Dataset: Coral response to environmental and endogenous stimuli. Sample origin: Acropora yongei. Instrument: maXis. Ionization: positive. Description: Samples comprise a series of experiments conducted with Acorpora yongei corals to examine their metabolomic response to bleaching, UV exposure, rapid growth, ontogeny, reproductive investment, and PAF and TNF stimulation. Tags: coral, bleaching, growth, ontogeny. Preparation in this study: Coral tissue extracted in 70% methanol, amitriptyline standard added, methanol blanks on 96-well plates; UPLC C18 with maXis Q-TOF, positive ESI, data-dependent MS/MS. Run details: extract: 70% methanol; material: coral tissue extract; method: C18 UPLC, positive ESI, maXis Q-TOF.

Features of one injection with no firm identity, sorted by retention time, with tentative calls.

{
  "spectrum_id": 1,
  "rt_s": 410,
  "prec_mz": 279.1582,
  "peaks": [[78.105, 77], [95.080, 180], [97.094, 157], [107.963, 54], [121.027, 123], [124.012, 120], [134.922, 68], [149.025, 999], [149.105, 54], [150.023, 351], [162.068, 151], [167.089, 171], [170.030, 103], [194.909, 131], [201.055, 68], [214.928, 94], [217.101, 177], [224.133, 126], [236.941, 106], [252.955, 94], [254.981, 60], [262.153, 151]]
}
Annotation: Tentatively Dibutyl phthalate, CCCCOC(=O)c1ccccc1C(=O)OCCCC or a related isomer (C16H22O4, [M+H]+). Much of the strong signal is not assigned to this ion.

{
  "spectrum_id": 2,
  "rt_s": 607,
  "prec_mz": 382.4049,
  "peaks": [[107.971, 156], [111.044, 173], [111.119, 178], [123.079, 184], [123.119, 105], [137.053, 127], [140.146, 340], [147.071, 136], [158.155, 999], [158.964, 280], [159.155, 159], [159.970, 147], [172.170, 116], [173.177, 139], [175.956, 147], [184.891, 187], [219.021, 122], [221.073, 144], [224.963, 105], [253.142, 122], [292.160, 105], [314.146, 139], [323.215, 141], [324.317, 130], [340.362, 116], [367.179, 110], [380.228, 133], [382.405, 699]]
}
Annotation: Tentative composition C25H52NO+. Much of the strong signal is not assigned to this ion.

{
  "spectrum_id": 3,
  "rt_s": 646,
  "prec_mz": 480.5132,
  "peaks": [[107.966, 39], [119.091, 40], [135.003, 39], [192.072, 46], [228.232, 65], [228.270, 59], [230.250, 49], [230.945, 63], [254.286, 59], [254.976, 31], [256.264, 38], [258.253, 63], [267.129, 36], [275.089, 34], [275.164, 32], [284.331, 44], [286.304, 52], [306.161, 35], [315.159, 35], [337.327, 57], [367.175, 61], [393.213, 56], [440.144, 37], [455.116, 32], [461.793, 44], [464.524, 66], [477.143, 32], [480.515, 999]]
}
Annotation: Tentative composition C32H66NO+.

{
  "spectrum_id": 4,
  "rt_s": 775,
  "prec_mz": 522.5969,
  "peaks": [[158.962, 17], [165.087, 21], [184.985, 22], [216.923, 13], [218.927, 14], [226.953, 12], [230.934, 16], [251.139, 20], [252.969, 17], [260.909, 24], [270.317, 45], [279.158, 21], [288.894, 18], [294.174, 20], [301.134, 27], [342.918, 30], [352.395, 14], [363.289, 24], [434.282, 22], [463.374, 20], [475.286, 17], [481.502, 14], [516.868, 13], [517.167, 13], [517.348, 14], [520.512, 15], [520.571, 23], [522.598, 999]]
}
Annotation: Tentative composition C36H76N+.
